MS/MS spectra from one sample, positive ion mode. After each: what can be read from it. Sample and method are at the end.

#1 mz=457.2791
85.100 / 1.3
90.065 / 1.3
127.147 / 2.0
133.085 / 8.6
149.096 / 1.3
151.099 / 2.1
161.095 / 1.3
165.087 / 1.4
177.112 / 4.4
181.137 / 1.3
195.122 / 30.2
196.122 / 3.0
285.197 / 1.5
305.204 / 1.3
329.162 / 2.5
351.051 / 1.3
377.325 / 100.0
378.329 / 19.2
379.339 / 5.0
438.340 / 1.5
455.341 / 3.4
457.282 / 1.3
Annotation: Mass differences fit SO3 to 377.325. [M+H]+ of C21H44O8S; a weak lead is CCCCCCCCCCCCCOCCOCCOCCOCCOS(=O)(=O)O or something close to it. Likely class: Organic sulfuric acids and derivatives. (p = 0.63). RT 6.2 min.
Possible structures for C21H44O8S [M+H]+ (probability): CCCCCCCCCCCCCOCCOCCOCCOCCOS(=O)(=O)O, p=0.63; something else, p=0.37

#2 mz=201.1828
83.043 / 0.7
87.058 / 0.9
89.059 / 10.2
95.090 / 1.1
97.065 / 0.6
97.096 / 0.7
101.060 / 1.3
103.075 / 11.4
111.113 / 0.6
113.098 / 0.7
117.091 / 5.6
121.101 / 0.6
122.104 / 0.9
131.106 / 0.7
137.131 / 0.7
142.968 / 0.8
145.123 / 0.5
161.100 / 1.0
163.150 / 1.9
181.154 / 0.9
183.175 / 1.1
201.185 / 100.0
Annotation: Peaks explained: 183.175 C12H23O+, 137.131 C10H17+, 131.106 C7H15O2+, 117.091 C6H13O2+, 103.075 C5H11O2+, 101.060 C5H9O2+. C12H25O2+; most likely C12H24O2 as [M+H]+. No structure assigned. (p = 0.93). RT 6.3 min.
Possible structures for C12H24O2 [M+H]+ (probability): Dodecanoic acid, CCCCCCCCCCCC(=O)O, p=0.30; something else, p=0.70

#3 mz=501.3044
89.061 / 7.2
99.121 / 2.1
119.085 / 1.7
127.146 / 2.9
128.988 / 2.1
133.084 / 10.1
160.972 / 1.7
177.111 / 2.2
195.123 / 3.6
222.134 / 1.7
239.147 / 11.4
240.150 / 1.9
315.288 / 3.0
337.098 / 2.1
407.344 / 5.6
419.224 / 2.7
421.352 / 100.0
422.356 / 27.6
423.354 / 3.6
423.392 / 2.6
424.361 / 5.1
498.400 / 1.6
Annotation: Best ion formula, uncertain: C23H49O9S+. This ion alone may not settle the call. (p = 0.60). RT 6.2 min.

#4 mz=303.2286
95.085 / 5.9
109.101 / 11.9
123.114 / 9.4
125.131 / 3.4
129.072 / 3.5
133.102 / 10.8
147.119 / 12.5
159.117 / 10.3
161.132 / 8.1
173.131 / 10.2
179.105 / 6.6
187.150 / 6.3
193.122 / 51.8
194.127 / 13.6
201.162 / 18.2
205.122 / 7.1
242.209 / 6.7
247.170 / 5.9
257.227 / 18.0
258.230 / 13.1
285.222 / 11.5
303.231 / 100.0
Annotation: Best ion formula, uncertain: C18H32NaO2+. This ion alone may not settle the call. (p = 0.85). RT 6.2 min.

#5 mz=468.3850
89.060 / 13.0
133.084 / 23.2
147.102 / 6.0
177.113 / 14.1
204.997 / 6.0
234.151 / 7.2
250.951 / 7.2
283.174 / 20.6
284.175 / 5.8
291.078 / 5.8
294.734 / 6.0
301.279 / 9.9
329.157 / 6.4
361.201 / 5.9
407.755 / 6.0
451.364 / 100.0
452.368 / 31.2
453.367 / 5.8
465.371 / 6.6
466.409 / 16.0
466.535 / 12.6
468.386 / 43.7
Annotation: Best ion formula, uncertain: C24H54NO7+. This scan alone may not settle the call. (p = 0.73). RT 6.7 min.
Possible structures for C24H50O7 [M+NH4]+ (probability): Hexaethylene glycol monododecyl ether, CCCCCCCCCCCCOCCOCCOCCOCCOCCOCCO, p=0.24; CC(C)CC(C)CC(OCCOCCOCCOCCOCCOCCO)C(C)(C)C, p=0.03; something else, p=0.73

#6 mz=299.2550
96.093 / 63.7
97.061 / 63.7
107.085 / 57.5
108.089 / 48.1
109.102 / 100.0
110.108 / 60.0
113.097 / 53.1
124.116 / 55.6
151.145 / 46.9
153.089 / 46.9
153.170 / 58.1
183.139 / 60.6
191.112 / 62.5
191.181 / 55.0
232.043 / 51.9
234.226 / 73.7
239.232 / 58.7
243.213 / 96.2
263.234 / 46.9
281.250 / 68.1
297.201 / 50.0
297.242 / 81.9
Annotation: Mass differences fit 2 H2O to 263.234, C2H4O2 to 239.232. Best ion formula, uncertain: C18H35O3+. This scan alone may not settle the call. RT 6.6 min.

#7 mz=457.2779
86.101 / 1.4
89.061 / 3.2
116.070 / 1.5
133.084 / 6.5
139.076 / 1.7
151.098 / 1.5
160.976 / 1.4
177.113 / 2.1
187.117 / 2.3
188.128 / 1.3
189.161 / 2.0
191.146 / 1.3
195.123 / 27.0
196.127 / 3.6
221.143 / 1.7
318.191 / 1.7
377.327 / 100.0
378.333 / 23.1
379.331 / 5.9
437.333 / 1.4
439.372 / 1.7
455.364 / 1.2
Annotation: [M+H]+ of C21H44O8S; a weak lead is CCCCCCCCCCCCCOCCOCCOCCOCCOS(=O)(=O)O or something close to it. (p = 0.63). RT 6.1 min.
Possible structures for C21H44O8S [M+H]+ (probability): CCCCCCCCCCCCCOCCOCCOCCOCCOS(=O)(=O)O, p=0.63; something else, p=0.37

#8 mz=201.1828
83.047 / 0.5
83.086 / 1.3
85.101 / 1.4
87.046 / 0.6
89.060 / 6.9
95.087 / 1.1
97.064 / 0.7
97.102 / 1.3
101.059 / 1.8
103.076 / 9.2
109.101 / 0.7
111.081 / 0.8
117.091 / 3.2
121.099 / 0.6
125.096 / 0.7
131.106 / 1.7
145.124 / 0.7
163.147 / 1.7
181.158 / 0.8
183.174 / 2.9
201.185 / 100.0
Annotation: C12H25O2+; most likely C12H24O2 as [M+H]+. No structure assigned. This scan alone may not settle the call. (p = 0.89). RT 6.3 min.

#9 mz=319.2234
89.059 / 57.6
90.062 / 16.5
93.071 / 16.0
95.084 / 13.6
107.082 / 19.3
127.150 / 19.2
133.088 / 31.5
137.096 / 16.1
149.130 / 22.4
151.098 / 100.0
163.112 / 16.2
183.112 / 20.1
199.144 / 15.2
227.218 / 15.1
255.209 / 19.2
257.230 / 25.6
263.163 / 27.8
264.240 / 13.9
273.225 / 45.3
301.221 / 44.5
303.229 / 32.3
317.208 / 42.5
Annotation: Mass differences fit C4H8 to 263.163, CH2O2 + H2O to 255.209. Ion formula C20H31O3+; adduct and structure open. This scan alone may not settle the call. Much of the strong signal is not assigned to this ion. RT 6.1 min.

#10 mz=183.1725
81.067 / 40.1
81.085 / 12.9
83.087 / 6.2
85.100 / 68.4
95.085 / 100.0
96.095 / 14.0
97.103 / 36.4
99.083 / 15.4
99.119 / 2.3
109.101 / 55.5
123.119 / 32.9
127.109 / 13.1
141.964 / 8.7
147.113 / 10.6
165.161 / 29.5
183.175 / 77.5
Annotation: Mass differences fit H2O to 165.161, C4H8 to 127.109. C12H23O+; most likely C12H22O as [M+H]+. No structure assigned. This scan alone may not settle the call. (p = 0.82). RT 6.3 min.
Possible structures for C12H22O [M+H]+ (probability): Geosmin, CC1CCCC2(C)CCCCC12O, p=0.09; something else, p=0.91

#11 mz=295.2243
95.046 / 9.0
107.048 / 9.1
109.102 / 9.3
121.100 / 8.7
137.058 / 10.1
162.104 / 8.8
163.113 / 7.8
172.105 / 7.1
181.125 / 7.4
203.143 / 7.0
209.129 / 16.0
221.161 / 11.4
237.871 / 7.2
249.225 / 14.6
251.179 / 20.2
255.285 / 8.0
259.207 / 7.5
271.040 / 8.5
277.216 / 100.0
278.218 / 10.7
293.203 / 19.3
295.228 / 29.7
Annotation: Mass differences fit H2O to 277.216. Peaks explained: 277.216 C18H29O2+, 163.113 C11H15O+, 137.058 C8H9O2+, 121.100 C9H13+, 109.102 C8H13+, 107.048 C7H7O+. Best ion formula, uncertain: C18H31O3+. (p = 0.86). RT 6.2 min.

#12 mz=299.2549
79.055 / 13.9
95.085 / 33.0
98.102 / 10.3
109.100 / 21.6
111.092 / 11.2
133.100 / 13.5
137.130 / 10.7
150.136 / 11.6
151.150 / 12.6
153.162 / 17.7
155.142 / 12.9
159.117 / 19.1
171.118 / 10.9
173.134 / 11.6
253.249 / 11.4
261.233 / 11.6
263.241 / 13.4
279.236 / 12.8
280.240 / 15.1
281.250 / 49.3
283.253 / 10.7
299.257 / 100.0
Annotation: Mass differences fit CH2O2 to 253.249. Best ion formula, uncertain: C18H35O3+. This scan alone may not settle the call. RT 6.6 min.

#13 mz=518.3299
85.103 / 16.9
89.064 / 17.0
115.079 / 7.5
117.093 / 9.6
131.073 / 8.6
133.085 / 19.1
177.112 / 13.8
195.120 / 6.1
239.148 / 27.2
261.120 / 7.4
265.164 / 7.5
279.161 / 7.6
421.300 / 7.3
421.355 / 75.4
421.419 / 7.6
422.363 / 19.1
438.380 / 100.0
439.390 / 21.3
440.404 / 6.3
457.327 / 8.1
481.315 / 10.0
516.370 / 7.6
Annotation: Best ion formula, uncertain: C23H52NO9S+. This ion alone may not settle the call. RT 6.3 min.

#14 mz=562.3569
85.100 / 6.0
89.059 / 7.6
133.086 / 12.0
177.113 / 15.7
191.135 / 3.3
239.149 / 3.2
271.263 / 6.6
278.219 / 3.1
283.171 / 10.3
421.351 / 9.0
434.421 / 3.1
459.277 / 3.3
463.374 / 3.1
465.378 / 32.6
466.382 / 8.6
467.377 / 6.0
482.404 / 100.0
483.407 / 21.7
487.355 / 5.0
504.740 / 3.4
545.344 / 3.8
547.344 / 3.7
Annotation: Mass differences fit SO3 to 482.404. Best ion formula, uncertain: C25H56NO10S+. RT 6.2 min.

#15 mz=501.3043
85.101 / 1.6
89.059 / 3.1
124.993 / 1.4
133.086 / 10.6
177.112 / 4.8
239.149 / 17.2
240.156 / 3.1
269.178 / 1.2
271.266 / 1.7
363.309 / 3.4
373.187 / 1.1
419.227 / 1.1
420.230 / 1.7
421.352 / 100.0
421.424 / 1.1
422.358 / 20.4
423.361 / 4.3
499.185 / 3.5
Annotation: [M+H]+ of C23H48O9S; a weak lead is CCCCCCCCCCCCCOCCOCCOCCOCCOCCOS(=O)(=O)O or something close to it. (p = 0.64). RT 6.2 min.
Possible structures for C23H48O9S [M+H]+ (probability): CCCCCCCCCCCCCOCCOCCOCCOCCOCCOS(=O)(=O)O, p=0.64; something else, p=0.36

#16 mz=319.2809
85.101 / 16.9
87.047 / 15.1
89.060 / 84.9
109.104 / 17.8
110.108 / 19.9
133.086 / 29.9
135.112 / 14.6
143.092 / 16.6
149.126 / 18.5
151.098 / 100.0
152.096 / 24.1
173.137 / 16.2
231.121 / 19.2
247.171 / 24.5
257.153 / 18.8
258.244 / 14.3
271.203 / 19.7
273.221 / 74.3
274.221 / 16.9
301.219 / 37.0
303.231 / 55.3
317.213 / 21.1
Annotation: Best ion formula, uncertain: C18H39O4+. This scan alone may not settle the call. Much of the strong signal is not assigned to this ion. RT 6.2 min.

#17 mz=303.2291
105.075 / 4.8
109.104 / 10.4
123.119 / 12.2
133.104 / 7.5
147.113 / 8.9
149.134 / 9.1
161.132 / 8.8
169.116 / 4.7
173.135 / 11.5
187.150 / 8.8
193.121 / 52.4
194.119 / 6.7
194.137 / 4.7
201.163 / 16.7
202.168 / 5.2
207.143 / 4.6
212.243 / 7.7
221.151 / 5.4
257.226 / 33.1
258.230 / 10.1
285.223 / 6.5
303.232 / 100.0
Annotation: Mass differences fit CH2O2 to 257.226. Ion formula C20H31O2+; adduct and structure open. This scan alone may not settle the call. (p = 0.97). RT 6.2 min.
Possible structures for C20H30O2 [M+H]+ (probability): (5xi,9xi,13alpha)-Pimara-7,15-dien-18-oic acid, C=CC1(C)CCC2C(=CCC3C(C)(C(=O)O)CCCC23C)C1, p=0.23; something else, p=0.77

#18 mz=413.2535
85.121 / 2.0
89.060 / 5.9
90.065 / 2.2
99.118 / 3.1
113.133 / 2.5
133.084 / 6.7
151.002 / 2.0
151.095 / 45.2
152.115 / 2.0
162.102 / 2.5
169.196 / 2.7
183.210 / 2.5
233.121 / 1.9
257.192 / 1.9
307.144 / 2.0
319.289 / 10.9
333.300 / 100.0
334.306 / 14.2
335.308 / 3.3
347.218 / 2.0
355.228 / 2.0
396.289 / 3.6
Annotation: Mass differences fit SO3 to 333.300. [M+H]+ of C19H40O7S; a weak lead is 2-[2-(2-tridecoxyethoxy)ethoxy]ethyl hydrogen sulfate, CCCCCCCCCCCCCOCCOCCOCCOS(=O)(=O)O or something close to it. This scan alone may not settle the call. (p = 0.53). RT 6.2 min.
Possible structures for C19H40O7S [M+H]+ (probability): 2-[2-(2-tridecoxyethoxy)ethoxy]ethyl hydrogen sulfate, CCCCCCCCCCCCCOCCOCCOCCOS(=O)(=O)O, p=0.53; something else, p=0.47

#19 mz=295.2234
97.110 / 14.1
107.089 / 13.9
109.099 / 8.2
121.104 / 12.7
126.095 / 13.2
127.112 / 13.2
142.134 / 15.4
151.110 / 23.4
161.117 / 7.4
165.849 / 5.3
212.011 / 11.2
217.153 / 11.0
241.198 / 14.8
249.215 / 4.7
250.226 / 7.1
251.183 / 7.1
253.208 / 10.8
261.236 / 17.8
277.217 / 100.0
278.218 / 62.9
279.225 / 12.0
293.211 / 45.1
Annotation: Ion formula C18H31O3+; adduct and structure open. This scan alone may not settle the call. RT 6.3 min.

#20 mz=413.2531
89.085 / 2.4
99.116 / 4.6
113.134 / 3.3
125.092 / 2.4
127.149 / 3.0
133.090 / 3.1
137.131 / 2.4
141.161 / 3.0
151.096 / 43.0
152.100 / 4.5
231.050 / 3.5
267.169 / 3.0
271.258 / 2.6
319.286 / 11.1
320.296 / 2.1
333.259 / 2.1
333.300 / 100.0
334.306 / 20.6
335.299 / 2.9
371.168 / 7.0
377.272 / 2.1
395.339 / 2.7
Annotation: [M+H]+ of C19H40O7S; a weak lead is 2-[2-(2-tridecoxyethoxy)ethoxy]ethyl hydrogen sulfate, CCCCCCCCCCCCCOCCOCCOCCOS(=O)(=O)O or something close to it. This scan alone may not settle the call. (p = 0.52). RT 6.2 min.
Possible structures for C19H40O7S [M+H]+ (probability): 2-[2-(2-tridecoxyethoxy)ethoxy]ethyl hydrogen sulfate, CCCCCCCCCCCCCOCCOCCOCCOS(=O)(=O)O, p=0.52; something else, p=0.48

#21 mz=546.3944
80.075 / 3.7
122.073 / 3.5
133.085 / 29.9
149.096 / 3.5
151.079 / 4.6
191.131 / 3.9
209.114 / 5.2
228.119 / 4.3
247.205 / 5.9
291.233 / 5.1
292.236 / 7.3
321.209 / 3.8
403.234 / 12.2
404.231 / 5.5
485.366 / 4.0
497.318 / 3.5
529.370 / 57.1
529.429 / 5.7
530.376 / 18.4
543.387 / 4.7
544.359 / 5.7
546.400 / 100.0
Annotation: Mass differences fit NH3 to 529.370. C29H56NO8+; most likely C29H52O8 as [M+NH4]+. No structure assigned. This scan alone may not settle the call. (p = 0.91). RT 6.6 min.
Possible structures for C29H52O8 [M+NH4]+ (probability): CCCCCCC(C)(C)c1ccc(OCCOCCOCCOCCOCCOCCOCCO)cc1, p=0.37; CCCCCCCCCc1ccc(OCCOCCOCCOCCOCCOCCOCCO)cc1, p=0.08; CCCCCC(C)(CC)c1ccc(OCCOCCOCCOCCOCCOCCOCCO)cc1, p=0.03; something else, p=0.52

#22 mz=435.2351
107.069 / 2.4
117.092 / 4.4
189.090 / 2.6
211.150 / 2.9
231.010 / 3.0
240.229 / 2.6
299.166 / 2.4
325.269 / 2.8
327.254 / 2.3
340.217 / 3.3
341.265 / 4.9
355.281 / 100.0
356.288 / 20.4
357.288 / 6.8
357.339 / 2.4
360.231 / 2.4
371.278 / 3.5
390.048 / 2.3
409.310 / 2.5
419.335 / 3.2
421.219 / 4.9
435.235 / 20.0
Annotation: Mass differences fit SO3 to 355.281. Peaks explained: 421.219 C18H38NaO7S+, 355.281 C19H40NaO4+, 341.265 C18H38NaO4+, 117.092 C6H13O2+. C19H40NaO7S+; most likely C19H40O7S as [M+Na]+. No structure assigned. (p = 0.83). RT 6.2 min.
Possible structures for C19H40O7S [M+Na]+ (probability): 2-[2-(2-tridecoxyethoxy)ethoxy]ethyl hydrogen sulfate, CCCCCCCCCCCCCOCCOCCOCCOS(=O)(=O)O, p=0.40; something else, p=0.60

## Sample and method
Organism: Homo sapiens
Acquired on: maXis
Study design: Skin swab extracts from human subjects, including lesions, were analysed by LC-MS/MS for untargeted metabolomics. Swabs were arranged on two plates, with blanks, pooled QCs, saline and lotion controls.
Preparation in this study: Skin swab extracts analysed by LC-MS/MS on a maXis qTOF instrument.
Material: skin swab extract
Data set: skin swabs
Tags: skin swabs, lesions
